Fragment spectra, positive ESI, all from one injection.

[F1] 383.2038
{"peakList": {"54.9487": 0.02,"103.9322": 0.03,"365.1937": [0.10, "C18H30NaO6+"],"383.2041": [1.00, "C18H32NaO7+ (precursor)"]}}
Interpretation: Tentative composition C18H32NaO7+. Confidence 0.82. Elutes at 2.5 min.

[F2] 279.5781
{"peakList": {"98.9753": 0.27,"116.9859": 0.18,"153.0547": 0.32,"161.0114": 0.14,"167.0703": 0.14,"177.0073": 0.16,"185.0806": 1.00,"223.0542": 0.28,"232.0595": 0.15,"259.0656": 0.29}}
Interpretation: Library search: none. No confident formula. Elutes at 2.2 min.

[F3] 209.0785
{"peakList": {"93.0698": [0.06, "C7H9+"],"97.0643": [0.05, "C6H9O+"],"121.0649": [0.05, "C8H9O+"],"125.0596": [0.09, "C7H9O2+"],"149.0961": 0.12,"151.1118": 0.10,"163.1120": 0.06,"167.1067": 0.06,"181.0494": 0.14,"209.0784": [1.00, "C9H14NaO4+ (precursor)"]}}
Interpretation: Composition C9H14NaO4+; not identified further. This ion alone may not settle the call. Confidence 0.92. Elutes at 2.4 min.

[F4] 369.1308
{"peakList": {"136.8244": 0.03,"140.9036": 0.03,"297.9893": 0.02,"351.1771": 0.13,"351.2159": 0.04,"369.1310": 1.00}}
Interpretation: Tentative composition C19H22NaO6+. This ion alone may not settle the call. Elutes at 2.5 min.

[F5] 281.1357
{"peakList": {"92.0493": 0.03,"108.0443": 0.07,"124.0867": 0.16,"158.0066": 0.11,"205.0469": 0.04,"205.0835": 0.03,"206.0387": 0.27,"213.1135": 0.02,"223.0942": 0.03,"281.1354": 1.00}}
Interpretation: Tentative composition C13H22NaO5+. This ion alone may not settle the call. Elutes at 2.3 min.

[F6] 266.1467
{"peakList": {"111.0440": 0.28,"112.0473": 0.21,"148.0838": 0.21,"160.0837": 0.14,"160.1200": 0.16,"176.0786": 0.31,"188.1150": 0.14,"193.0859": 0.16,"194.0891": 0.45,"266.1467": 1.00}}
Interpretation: Composition C15H21O4+; not identified further. What was isolated is the M+1 isotope of that ion. Elutes at 2.6 min.

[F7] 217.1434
{"peakList": {"55.0547": [0.63, "C4H7+"],"57.0340": [0.27, "C3H5O+"],"67.0546": [0.16, "C5H7+"],"79.0544": [0.34, "C6H7+"],"81.0700": [0.23, "C6H9+"],"83.0856": [0.40, "C6H11+"],"97.1012": [1.00, "C7H13+"],"107.0855": [0.39, "C8H11+"],"125.0960": [0.51, "C8H13O+"],"217.1430": [0.79, "C11H21O4+ (precursor)"]}}
Interpretation: Tentatively the lipid MG 8:0;O (C11H22O5, [M+H-H2O]+). Confidence 0.93. Elutes at 2.6 min.

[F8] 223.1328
{"peakList": {"98.0598": 0.27,"99.0441": [0.30, "C5H7O2+"],"111.0804": [0.49, "C7H11O+"],"121.0648": [0.23, "C8H9O+"],"138.0913": 0.90,"139.0751": [0.25, "C8H11O2+"],"163.1120": [0.42, "C11H15O+"],"177.1274": [0.29, "C12H17O+"],"205.1223": [0.48, "C13H17O2+"],"223.1324": [1.00, "C13H19O3+ (precursor)"]}}
Interpretation: Composition C13H19O3+; not identified further. Confidence 0.98. Elutes at 2.4 min.
Ranked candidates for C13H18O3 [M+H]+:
  CC(=O)C=CC12OC1(C)C(=O)CCC2(C)C: 14%
  none of these: 86%

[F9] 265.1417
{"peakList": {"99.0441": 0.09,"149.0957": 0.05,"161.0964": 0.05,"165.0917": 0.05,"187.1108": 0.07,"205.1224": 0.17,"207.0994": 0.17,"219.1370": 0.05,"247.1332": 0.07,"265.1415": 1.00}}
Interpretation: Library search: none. Candidate ion formulas, none certain: C13H22NaO4+, score 0.08. Mass differences fit CH2O2 to 219.1370. Low-mass fragments fit 149.0957 C10H13O+, 99.0441 C5H7O2+. Elutes at 2.3 min.

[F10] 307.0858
{"peakList": {"87.0442": [0.11, "C4H7O2+"],"120.0441": [0.09, "C7H6NO+"],"123.0789": [0.13, "C6H9N3+•"],"124.0869": [0.34, "C6H10N3+"],"136.0393": [0.14, "C7H6NO2+"],"148.0503": [0.12, "C7H6N3O+"],"184.0062": [0.28, "C7H6NO3S+"],"204.0437": [0.47, "C6H10N3O3S+"],"241.1082": [0.19, "C13H13N4O+"],"307.0855": [1.00, "C13H15N4O3S+ (precursor)"]}}
Interpretation: [M+H]+ of C13H14N4O3S, probably Cc1cc(C)nc(NS(=O)(=O)c2ccc(NC=O)cc2)n1. Confidence 0.72. Elutes at 2.4 min.
Ranked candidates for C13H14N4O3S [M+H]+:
  Cc1cc(C)nc(NS(=O)(=O)c2ccc(NC=O)cc2)n1: 72%
  none of these: 28%

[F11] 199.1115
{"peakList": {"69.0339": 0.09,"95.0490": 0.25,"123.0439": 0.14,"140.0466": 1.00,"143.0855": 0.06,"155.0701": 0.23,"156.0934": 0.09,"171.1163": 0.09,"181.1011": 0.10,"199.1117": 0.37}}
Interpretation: Tentative composition C14H15O+. Some main peaks are unassigned, so the spectrum may be mixed. Elutes at 2.6 min.

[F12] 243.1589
{"peakList": {"79.0544": [0.11, "C6H7+"],"81.0700": [0.18, "C6H9+"],"95.0491": [0.09, "C6H7O+"],"95.0855": [0.31, "C7H11+"],"105.0698": [0.15, "C8H9+"],"123.0803": [1.00, "C8H11O+"],"141.0909": [0.17, "C8H13O2+"],"151.0753": 0.32,"169.0861": [0.09, "C9H13O3+"],"187.0962": [0.15, "C9H15O4+"]}}
Interpretation: C13H23O4+; most likely C13H22O4 as [M+H]+. No structure assigned. Confidence 0.89. Elutes at 2.4 min.

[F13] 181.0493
{"peakList": {"65.0389": [0.10, "C5H5+"],"85.0284": [0.08, "C4H5O2+"],"95.0490": [0.05, "C6H7O+"],"97.0647": [0.06, "C6H9O+"],"110.0362": [0.06, "C6H6O2+•"],"121.1010": 0.09,"125.0597": [0.05, "C7H9O2+"],"135.0804": 0.06,"171.0649": 0.20,"181.0493": [1.00, "C9H9O4+ (precursor)"]}}
Interpretation: Tentatively Syringic acid, COc1cc(C(=O)O)cc(OC)c1O (C9H10O5, [M+H-H2O]+). Confidence 0.56. Elutes at 2.5 min.
Ranked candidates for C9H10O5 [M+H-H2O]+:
  Syringic acid, COc1cc(C(=O)O)cc(OC)c1O: 56%
  3-Hydroxy-4,5-dimethoxybenzoic acid, COc1cc(C(=O)O)cc(O)c1OC: 5%
  none of these: 39%

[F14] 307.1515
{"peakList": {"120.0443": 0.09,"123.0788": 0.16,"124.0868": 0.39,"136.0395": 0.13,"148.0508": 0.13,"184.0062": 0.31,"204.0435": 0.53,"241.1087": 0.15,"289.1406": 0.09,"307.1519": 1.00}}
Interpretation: Tentative composition C15H24NaO5+. A better scan would help confirm this. Elutes at 2.4 min.

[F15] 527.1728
{"peakList": {"60.9596": 0.02,"72.9168": 0.02,"92.8933": 0.02,"207.2222": 0.03,"229.0693": 0.05,"233.0784": [0.14, "C11H14NaO4+"],"317.0843": [0.63, "C11H18NaO9+"],"412.7903": 0.02,"491.0267": 0.03,"527.1723": [1.00, "C22H32NaO13+ (precursor)"]}}
Interpretation: Composition C22H32NaO13+; not identified further. A better scan would help confirm this. Confidence 0.90. Elutes at 2.7 min.
Ranked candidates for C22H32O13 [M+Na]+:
  COc1cc(C=CCO)cc(OC)c1OC1OC(CO)C(O)C(O)C1OC1OCC(O)(CO)C1O: 13%
  COc1cc(C=CCO)cc(OC)c1OC1OCC(O)(COC2OC(CO)C(O)C(O)C2O)C1O: 6%
  COc1cc(C=CCO)cc(OC2OC(CO)C(O)C(O)C2OC2OCC(O)(CO)C2O)c1OC: 5%
  COc1cc(C=CCO)cc(OC)c1OC1OC(COC2OCC(O)(CO)C2O)C(O)C(O)C1O: 5%
  none of these: 71%

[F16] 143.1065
{"peakList": {"55.0547": [1.00, "C4H7+"],"56.9653": 0.21,"71.0495": [0.28, "C4H7O+"],"71.0858": [0.18, "C5H11+"],"83.0856": [0.52, "C6H11+"],"97.1012": [0.84, "C7H13+"],"107.0855": [0.28, "C8H11+"],"120.0235": 0.36,"125.0962": [0.32, "C8H13O+"],"143.1067": [0.59, "C8H15O2+ (precursor)"]}}
Interpretation: C8H15O2+; most likely C8H14O2 as [M+H]+. No structure assigned. Confidence 0.79. Elutes at 2.8 min.

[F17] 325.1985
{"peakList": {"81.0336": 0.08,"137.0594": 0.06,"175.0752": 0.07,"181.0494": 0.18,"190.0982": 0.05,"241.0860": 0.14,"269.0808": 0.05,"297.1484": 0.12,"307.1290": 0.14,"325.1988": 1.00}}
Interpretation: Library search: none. No confident formula. Low-mass fragments fit 81.0336 C5H5O+. Elutes at 2.8 min.

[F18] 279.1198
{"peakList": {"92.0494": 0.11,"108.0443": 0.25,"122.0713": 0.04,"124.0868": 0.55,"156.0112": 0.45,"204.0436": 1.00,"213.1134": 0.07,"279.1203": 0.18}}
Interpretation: Composition C13H20NaO5+; not identified further. This ion alone may not settle the call. Some main peaks are unassigned, so the spectrum may be mixed. Elutes at 2.5 min.

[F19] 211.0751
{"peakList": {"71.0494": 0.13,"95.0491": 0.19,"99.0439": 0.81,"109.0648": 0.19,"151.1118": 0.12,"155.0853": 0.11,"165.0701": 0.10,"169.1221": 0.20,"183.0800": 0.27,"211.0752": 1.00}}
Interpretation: Composition C14H11O2+; not identified further. Elutes at 2.3 min.

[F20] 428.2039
{"peakList": {"60.0811": 0.03,"86.0964": [0.16, "C5H12N+"],"104.1069": [0.80, "C5H14NO+"],"124.9999": [0.07, "C2H6O4P+"],"184.0732": [1.00, "C5H15NO4P+"],"410.1901": 0.06,"428.2017": [0.14, "C17H35NO9P+ (precursor)"]}}
Interpretation: Likely the lipid LPC 9:1;O2 (C17H34NO9P, [M+H]+). Confidence 0.78. Elutes at 2.7 min.

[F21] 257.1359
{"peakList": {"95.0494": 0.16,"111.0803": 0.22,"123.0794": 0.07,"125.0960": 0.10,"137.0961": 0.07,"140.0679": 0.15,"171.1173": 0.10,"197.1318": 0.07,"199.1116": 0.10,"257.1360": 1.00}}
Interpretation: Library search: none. No confident formula. Elutes at 2.6 min.

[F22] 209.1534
{"peakList": {"71.0493": [0.67, "C4H7O+"],"95.0854": [0.38, "C7H11+"],"107.0855": [0.44, "C8H11+"],"123.0803": [0.49, "C8H11O+"],"133.1009": [0.47, "C10H13+"],"139.1114": [0.43, "C9H15O+"],"149.0597": 0.56,"151.1116": [1.00, "C10H15O+"],"191.1427": [0.46, "C13H19O+"],"209.1533": [0.92, "C13H21O2+ (precursor)"]}}
Interpretation: C13H21O2+; most likely C13H20O2 as [M+H]+. No structure assigned. Confidence 0.77. Elutes at 2.7 min.
Ranked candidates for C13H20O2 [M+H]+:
  CC(=O)C=CC12OC1(C)CCCC2(C)C: 19%
  3,5,5-trimethyl-4-(3-oxobutyl)cyclohex-2-en-1-one, CC(=O)CCC1C(C)=CC(=O)CC1(C)C: 9%
  none of these: 72%

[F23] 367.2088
{"peakList": {"99.0439": [0.02, "C5H7O2+"],"167.0699": [0.06, "C9H11O3+"],"234.1231": 0.10,"235.1272": 0.18,"267.1572": [0.05, "C13H24NaO4+"],"309.1322": 0.03,"309.1673": [0.03, "C15H26NaO5+"],"349.1602": 0.06,"349.1991": [0.06, "C18H30NaO5+"],"367.2096": [1.00, "C18H32NaO6+ (precursor)"]}}
Interpretation: Tentative composition C18H32NaO6+. A better scan would help confirm this. Confidence 0.75. Elutes at 2.7 min.

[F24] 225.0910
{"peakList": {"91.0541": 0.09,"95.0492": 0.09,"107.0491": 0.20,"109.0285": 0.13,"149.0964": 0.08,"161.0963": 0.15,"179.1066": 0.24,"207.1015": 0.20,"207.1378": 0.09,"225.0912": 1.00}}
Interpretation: Tentative composition C15H13O2+. Elutes at 2.9 min.

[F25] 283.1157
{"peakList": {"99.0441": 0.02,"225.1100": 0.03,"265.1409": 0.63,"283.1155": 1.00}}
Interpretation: Tentative composition C12H20NaO6+. A better scan would help confirm this. Elutes at 2.4 min.

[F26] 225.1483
{"peakList": {"71.0494": [0.17, "C4H7O+"],"95.0491": [0.33, "C6H7O+"],"99.0442": [0.28, "C5H7O2+"],"123.0802": [0.23, "C8H11O+"],"149.0963": [0.25, "C10H13O+"],"151.0389": 1.00,"165.0910": [0.18, "C10H13O2+"],"179.1062": [0.16, "C11H15O2+"],"207.1378": [0.37, "C13H19O2+"],"225.1467": [0.22, "C13H21O3+ (precursor)"]}}
Interpretation: C13H21O3+; most likely C13H20O3 as [M+H]+. No structure assigned. Confidence 1.00. Elutes at 2.8 min.

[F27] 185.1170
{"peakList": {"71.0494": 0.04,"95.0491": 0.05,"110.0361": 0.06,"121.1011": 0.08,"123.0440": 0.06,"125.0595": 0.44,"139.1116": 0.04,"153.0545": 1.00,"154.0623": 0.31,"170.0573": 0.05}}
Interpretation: Composition C10H17O3+; not identified further. Elutes at 2.7 min.

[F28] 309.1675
{"peakList": {"71.0496": [0.02, "C4H7O+"],"95.0491": [0.03, "C6H7O+"],"99.0442": [0.03, "C5H7O2+"],"125.0592": [0.03, "C7H9O2+"],"125.0962": [0.02, "C8H13O+"],"234.0861": 0.28,"251.1248": [0.06, "C12H20NaO4+"],"291.1210": 0.03,"291.1575": 0.05,"309.1669": [1.00, "C15H26NaO5+ (precursor)"]}}
Interpretation: Tentative composition C15H26NaO5+. A better scan would help confirm this. Confidence 0.69. Elutes at 2.7 min.

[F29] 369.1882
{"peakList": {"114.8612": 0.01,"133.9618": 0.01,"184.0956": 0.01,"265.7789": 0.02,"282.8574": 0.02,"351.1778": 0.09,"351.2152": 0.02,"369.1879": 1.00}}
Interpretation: Tentative composition C17H30NaO7+. Elutes at 2.5 min.

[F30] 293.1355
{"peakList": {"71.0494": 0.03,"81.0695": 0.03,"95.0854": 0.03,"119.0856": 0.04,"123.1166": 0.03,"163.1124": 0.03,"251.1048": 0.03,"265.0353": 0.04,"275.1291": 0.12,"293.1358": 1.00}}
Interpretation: Composition C14H22NaO5+; not identified further. This ion alone may not settle the call. Elutes at 2.4 min.

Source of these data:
Source given for the study: environmental samples
Mass spectrometer: Q Exactive
Method: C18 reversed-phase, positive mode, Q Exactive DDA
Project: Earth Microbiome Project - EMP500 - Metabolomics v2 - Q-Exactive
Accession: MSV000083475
